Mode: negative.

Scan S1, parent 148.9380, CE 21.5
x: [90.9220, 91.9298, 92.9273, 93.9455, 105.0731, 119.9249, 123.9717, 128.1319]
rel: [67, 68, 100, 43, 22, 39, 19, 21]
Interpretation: Reads as inorganic or metal-containing ion. Estimated probability 0.80. The spectrum may be mixed. RT = 168 s

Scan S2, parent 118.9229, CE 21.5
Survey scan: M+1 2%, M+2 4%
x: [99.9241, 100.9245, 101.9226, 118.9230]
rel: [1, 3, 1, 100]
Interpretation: Reads as inorganic or metal-containing ion. Estimated probability 0.80. RT = 165 s

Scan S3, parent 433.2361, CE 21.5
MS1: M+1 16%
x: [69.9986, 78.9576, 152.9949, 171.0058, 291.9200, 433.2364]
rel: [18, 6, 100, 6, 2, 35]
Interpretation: Likely formula C21H39O7P ([M-H]-, ion C21H38O7P-). Estimated probability 0.97. RT = 168 s

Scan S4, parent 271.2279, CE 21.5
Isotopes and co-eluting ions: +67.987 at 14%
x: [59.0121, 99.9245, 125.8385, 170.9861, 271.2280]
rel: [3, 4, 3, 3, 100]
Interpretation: Best ion formula, uncertain: C16H31O3-. RT = 166 s

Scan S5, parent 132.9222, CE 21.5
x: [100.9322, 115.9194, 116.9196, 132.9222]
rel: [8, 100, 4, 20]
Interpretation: Reads as inorganic or metal-containing ion. This scan alone may not settle the call. Estimated probability 0.77. RT = 167 s

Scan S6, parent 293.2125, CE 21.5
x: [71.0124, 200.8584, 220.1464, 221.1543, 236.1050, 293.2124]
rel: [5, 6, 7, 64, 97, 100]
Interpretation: Best ion formula, uncertain: C18H29O3-. This spectrum alone may not be enough to confirm it. The spectrum may be mixed. RT = 166 s

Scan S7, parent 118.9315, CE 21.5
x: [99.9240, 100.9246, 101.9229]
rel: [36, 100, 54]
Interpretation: Reads as inorganic or metal-containing ion. Estimated probability 0.80. The spectrum may be mixed. RT = 168 s

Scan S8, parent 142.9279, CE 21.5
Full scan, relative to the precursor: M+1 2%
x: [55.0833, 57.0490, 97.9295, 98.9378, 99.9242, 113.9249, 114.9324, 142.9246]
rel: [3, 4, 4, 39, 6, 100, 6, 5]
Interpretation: Reads as inorganic or metal-containing ion. Estimated probability 0.80. RT = 167 s

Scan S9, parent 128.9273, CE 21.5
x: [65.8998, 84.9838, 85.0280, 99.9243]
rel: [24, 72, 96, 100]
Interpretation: Reads as inorganic or metal-containing ion. This scan alone may not settle the call. Estimated probability 0.78. The spectrum may be mixed. RT = 166 s

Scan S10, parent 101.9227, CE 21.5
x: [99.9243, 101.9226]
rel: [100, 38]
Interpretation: Reads as inorganic or metal-containing ion. This scan alone may not settle the call. Estimated probability 0.78. The spectrum may be mixed. RT = 164 s

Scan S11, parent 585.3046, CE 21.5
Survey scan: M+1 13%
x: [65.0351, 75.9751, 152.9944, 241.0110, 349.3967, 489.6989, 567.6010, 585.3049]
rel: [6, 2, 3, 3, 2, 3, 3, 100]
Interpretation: Best ion formula, uncertain: C26H50O12P-. This scan alone may not settle the call. RT = 166 s

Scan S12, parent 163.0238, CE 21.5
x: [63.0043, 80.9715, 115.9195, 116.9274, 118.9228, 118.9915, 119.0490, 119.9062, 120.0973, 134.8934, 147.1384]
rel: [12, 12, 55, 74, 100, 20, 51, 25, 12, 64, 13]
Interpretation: Reads as inorganic or metal-containing ion. Estimated probability 0.80. The spectrum may be mixed. RT = 165 s

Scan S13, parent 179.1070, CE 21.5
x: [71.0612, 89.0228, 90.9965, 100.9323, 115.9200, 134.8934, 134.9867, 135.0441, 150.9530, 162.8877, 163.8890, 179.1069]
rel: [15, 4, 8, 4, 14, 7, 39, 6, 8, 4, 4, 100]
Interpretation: Reads as inorganic or metal-containing ion. Estimated probability 0.80. The spectrum may be mixed. RT = 164 s

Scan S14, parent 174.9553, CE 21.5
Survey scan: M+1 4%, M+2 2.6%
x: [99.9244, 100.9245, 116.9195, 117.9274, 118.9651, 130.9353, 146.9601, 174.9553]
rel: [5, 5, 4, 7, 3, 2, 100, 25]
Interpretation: Reads as inorganic or metal-containing ion. Estimated probability 0.80. RT = 167 s

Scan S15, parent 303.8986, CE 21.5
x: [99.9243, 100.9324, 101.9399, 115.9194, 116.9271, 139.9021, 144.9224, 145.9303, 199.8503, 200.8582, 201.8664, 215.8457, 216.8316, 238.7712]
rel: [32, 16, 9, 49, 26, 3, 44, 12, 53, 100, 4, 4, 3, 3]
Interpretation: Reads as inorganic or metal-containing ion. Estimated probability 0.80. RT = 167 s

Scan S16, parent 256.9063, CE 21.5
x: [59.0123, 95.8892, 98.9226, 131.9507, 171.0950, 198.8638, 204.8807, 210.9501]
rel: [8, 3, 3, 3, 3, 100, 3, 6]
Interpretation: Reads as inorganic or metal-containing ion. This scan alone may not settle the call. Estimated probability 0.78. RT = 168 s

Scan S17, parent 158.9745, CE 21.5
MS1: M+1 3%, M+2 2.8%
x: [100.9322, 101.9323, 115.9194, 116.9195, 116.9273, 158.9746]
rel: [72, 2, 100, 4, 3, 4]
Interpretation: Reads as inorganic or metal-containing ion. Estimated probability 0.80. RT = 167 s

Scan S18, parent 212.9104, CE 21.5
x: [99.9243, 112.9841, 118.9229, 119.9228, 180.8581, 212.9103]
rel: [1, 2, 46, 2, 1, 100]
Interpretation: Reads as inorganic or metal-containing ion. Estimated probability 0.80. RT = 167 s

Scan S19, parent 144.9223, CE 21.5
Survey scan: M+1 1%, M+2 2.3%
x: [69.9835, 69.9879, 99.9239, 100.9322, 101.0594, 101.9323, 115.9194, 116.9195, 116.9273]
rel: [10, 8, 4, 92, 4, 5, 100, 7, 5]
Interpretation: Reads as inorganic or metal-containing ion. Estimated probability 0.80. RT = 165 s

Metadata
Species: Solanum lycopersicum
MS platform: Thermo Q Exactive Plus Orbitrap
Study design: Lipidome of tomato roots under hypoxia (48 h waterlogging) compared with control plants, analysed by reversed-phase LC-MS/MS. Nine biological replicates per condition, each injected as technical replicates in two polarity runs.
Strain: Moneymaker
Method: C30 reversed phase, negative mode
Material: roots
Treatment: hypoxia (48 h waterlogging)
Extract: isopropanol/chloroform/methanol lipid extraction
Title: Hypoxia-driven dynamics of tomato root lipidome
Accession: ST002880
